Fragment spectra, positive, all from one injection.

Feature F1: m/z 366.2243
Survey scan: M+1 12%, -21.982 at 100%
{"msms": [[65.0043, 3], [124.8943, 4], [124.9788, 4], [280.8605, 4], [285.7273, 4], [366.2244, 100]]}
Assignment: Ion formula C18H33NNaO5+; adduct and structure open. This ion alone may not settle the call. RT 2.4 min. Collision energy 35.

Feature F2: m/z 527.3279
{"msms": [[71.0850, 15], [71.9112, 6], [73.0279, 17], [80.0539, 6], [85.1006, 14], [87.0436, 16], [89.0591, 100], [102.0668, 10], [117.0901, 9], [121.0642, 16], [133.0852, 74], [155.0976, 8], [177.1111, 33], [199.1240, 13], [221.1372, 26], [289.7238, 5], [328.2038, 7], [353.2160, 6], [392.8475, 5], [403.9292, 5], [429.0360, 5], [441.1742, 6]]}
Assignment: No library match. No formula scored well. The spectrum may be mixed. RT 2.3 min. Collision energy 35.

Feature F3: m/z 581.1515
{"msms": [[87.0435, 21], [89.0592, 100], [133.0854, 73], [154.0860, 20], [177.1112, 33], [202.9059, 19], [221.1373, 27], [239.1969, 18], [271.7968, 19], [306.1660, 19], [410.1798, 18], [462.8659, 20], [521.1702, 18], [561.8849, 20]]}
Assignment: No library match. No formula scored well. The spectrum may be mixed. RT 2.5 min. Collision energy 35.

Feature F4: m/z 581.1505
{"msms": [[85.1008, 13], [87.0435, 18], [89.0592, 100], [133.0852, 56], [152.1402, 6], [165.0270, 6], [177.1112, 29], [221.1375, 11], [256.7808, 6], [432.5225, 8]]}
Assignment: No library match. Ranked ion formulas (unconfirmed): C30H26N2NaO9+ (score 0.47, explains 82%). The spectrum may be mixed. RT 2.5 min. Collision energy 35.

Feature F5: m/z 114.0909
{"msms": [[69.0695, 11, "C5H9+"], [79.0538, 15, "C6H7+"], [86.0595, 10, "C4H8NO+"], [99.0456, 8], [104.8521, 7], [114.0907, 100, "C6H12NO+ precursor"]]}
Assignment: Ion formula C6H12NO+; adduct and structure open. RT 2.8 min. Collision energy 35.
Chance of each structure for C6H13NO2 [M+H-H2O]+: Leucine, CC(C)CC(N)C(=O)O (0.30); not listed (0.70)

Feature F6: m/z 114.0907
{"msms": [[55.0540, 8, "C4H7+"], [69.0695, 14, "C5H9+"], [79.0537, 10, "C6H7+"], [96.0804, 7, "C6H10N+"], [114.0907, 100, "C6H12NO+ precursor"]]}
Assignment: Likely Caprolactam, OC1=NCCCCC1 (C6H11NO, [M+H]+). RT 2.5 min. Collision energy 35.
Chance of each structure for C6H11NO [M+H]+: Caprolactam, OC1=NCCCCC1 (0.71); Cyclohexanone oxime, ON=C1CCCCC1 (0.07); not listed (0.22)

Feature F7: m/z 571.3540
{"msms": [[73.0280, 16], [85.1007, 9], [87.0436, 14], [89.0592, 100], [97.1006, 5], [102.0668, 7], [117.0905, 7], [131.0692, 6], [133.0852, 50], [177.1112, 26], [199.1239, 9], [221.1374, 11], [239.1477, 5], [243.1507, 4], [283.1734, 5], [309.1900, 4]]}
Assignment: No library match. No formula scored well. The spectrum may be mixed. RT 2.3 min. Collision energy 35.

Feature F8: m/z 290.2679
{"msms": [[88.0753, 24, "C4H10NO+"], [99.8589, 10], [102.1271, 11, "C6H16N+"], [203.2582, 12], [242.2469, 47, "C15H32NO+"], [290.2679, 100, "C16H36NO3+ precursor"]]}
Assignment: Ion formula probably C16H36NO3+. RT 2.7 min. Collision energy 35.

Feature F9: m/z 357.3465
{"msms": [[68.1019, 23], [70.0646, 34, "C4H8N+"], [99.0548, 29, "C4H7N2O+"], [197.1268, 26], [261.7283, 21], [289.1267, 22], [296.2935, 100, "C19H38NO+"]]}
Assignment: Ion formula probably C21H45N2O2+. RT 2.7 min. Collision energy 35.
Chance of each structure for C21H44N2O2 [M+H]+: 3-(hexadecanoylamino)-N,N-dimethylpropan-1-amine oxide, CCCCCCCCCCCCCCCC(=O)NCCC[N+](C)(C)[O-] (0.18); not listed (0.82)

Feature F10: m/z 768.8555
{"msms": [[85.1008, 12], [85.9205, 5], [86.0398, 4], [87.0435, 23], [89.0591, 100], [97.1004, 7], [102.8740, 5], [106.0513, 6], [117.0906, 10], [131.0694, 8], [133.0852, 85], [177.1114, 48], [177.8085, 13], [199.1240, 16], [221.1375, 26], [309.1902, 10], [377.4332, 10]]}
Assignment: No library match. No formula scored well. The spectrum may be mixed. RT 2.5 min. Collision energy 35.

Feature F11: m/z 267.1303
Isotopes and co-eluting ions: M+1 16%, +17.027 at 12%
{"msms": [[68.0703, 6], [98.9835, 28], [110.0353, 8, "C6H6O2+•"], [267.1306, 100, "C11H20N2NaO4+ precursor"]]}
Assignment: Ion formula probably C11H20N2NaO4+. A better scan would help confirm this. RT 2.8 min. Collision energy 35.

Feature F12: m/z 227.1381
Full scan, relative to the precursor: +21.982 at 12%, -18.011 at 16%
{"msms": [[55.0539, 38, "C4H7+"], [56.0492, 38, "C3H6N+"], [69.0695, 18, "C5H9+"], [84.0803, 35, "C5H10N+"], [85.0643, 100, "C5H9O+"], [91.0538, 22, "C7H7+"], [96.0803, 28, "C6H10N+"], [97.0390, 24, "C4H5N2O+"], [100.1115, 95, "C6H14N+"], [107.0851, 21, "C8H11+"], [107.8937, 16], [108.0804, 26, "C7H10N+"], [114.0909, 24, "C6H12NO+"], [125.0958, 18, "C8H13O+"], [128.0699, 64, "C6H10NO2+"], [131.0851, 43, "C10H11+"], [149.0955, 36, "C10H13O+"], [166.1221, 56, "C10H16NO+"], [167.1057, 46, "C10H15O2+"], [167.1173, 19, "C9H15N2O+"], [181.8036, 19], [209.1647, 31]]}
Assignment: C11H19N2O3+; most likely C11H18N2O3 as [M+H]+. No structure assigned. RT 2.8 min. Collision energy 35.
Chance of each structure for C11H18N2O3 [M+H]+: CC1NC(=O)NC1CC1CC1CCC(=O)O (0.05); CC(=O)CCCC(=O)NC1CCCNC1=O (in silico) (0.04); O=C(O)CCCCC1CCC2NC(=O)NC12 (0.04); 6-(5-ethenyl-2-oxoimidazolidin-4-yl)hexanoic acid, C=CC1NC(=O)NC1CCCCCC(=O)O (0.04); not listed (0.83)

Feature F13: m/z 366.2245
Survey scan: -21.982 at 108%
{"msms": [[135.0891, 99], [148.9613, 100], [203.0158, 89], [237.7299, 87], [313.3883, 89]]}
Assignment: Ion formula C18H33NNaO5+; adduct and structure open. This ion alone may not settle the call. Much of the strong signal is not assigned to this ion. RT 2.4 min. Collision energy 35.

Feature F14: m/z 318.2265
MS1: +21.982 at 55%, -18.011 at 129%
{"msms": [[67.0539, 38, "C5H7+"], [76.0388, 100, "C2H6NO2+"], [95.0852, 51, "C7H11+"], [109.1005, 39, "C8H13+"], [140.0656, 22], [189.1630, 27, "C14H21+"], [207.1741, 31, "C14H23O+"], [273.8415, 23], [282.2056, 45, "C16H28NO3+"], [306.1839, 26]]}
Assignment: C16H32NO5+; most likely C16H31NO5 as [M+H]+. No structure assigned. Class: Carboxylic acids and derivatives. RT 2.7 min. Collision energy 35.

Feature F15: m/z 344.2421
{"msms": [[60.9157, 7], [67.0538, 11, "C5H7+"], [75.9764, 7], [76.0388, 16, "C2H6NO2+"], [81.0694, 9, "C6H9+"], [86.0959, 8, "C5H12N+"], [89.0592, 100], [95.0851, 11, "C7H11+"], [98.9431, 8], [109.1007, 8, "C8H13+"], [117.9102, 7], [133.0851, 56], [143.9470, 7], [157.1115, 7], [251.1999, 20, "C16H27O2+"], [266.9141, 8], [308.2196, 8, "C18H30NO3+"], [309.6837, 7], [327.2001, 34]]}
Assignment: C18H34NO5+; most likely C18H33NO5 as [M+H]+. No structure assigned. The spectrum may be mixed. RT 2.5 min. Collision energy 35.
Chance of each structure for C18H33NO5 [M+H]+: O=C(O)CNC(=O)CCCCCCCCC(=O)CCCCCCO (in silico) (0.18); not listed (0.82)

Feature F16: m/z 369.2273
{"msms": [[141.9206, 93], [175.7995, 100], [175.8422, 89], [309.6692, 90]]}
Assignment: Ion formula probably C20H33O6+. A better scan would help confirm this. Much of the strong signal is not assigned to this ion. RT 2.7 min. Collision energy 35.

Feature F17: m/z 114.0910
{"msms": [[55.0539, 5, "C4H7+"], [67.9698, 4], [69.0694, 16, "C5H9+"], [71.9364, 4], [79.0537, 12, "C6H7+"], [83.8977, 5], [88.1070, 4], [96.0805, 5, "C6H10N+"], [114.0907, 100, "C6H12NO+ precursor"]]}
Assignment: C6H12NO+; most likely C6H11NO as [M+H]+. No structure assigned. RT 2.6 min. Collision energy 35.
Chance of each structure: Caprolactam, OC1=NCCCCC1 as [M+H]+ (0.30); Aminocaproic acid, NCCCCCC(=O)O as [M+H-H2O]+ (0.23); not listed (0.47)

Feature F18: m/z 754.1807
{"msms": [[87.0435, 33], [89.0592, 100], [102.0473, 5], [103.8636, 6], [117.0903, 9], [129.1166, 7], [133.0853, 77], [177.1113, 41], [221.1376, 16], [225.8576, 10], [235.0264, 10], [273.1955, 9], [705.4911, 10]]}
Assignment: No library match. No formula scored well. The spectrum may be mixed. RT 2.4 min. Collision energy 35.

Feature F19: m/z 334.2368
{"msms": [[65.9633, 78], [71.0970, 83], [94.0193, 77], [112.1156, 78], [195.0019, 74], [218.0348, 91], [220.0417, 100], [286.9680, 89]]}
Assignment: Ion formula C20H32NO3+; adduct and structure open. A better scan would help confirm this. Much of the strong signal is not assigned to this ion. RT 2.7 min. Collision energy 35.

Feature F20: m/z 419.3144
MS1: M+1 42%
{"msms": [[71.0850, 38, "C5H11+"], [85.1007, 34, "C6H13+"], [87.9584, 15], [88.9487, 12], [89.0757, 13], [140.0703, 14], [147.8193, 16], [149.0224, 100, "C8H5O3+"], [150.9512, 14], [172.0069, 13]]}
Assignment: Tentatively Maxacalcitol, C=C1C(=CC=C2CCCC3(C)C2CCC3C(C)OCCC(C)(C)O)CC(O)CC1O (C26H42O4, [M+H]+). A better scan would help confirm this. RT 2.5 min. Collision energy 35.
Chance of each structure for C26H42O4 [M+H]+: Maxacalcitol, C=C1C(=CC=C2CCCC3(C)C2CCC3C(C)OCCC(C)(C)O)CC(O)CC1O (0.54); not listed (0.46)

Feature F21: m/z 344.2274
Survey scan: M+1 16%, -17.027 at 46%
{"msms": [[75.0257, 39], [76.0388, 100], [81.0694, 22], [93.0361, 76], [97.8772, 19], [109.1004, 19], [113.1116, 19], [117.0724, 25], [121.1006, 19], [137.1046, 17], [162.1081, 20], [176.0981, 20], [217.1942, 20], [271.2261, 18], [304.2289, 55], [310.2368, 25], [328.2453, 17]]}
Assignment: Ion formula C14H34NO8+; adduct and structure open. A better scan would help confirm this. Much of the strong signal is not assigned to this ion. RT 2.5 min. Collision energy 35.

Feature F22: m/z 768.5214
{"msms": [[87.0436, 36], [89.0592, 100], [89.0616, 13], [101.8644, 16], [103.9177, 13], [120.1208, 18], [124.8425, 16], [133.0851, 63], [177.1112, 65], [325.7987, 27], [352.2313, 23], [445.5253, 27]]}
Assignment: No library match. No formula scored well. The spectrum may be mixed. RT 2.5 min. Collision energy 35.

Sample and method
Organism: Homo sapiens
Instrument: Obitrap ID-X Tribrid
Time: 2-10 days (fresh, pre-placement)
Material: tibial bone
Decomposition stage: Fresh
Method: HILIC, positive ESI, metabolomics
Clinical group: deceased body donor
Dataset: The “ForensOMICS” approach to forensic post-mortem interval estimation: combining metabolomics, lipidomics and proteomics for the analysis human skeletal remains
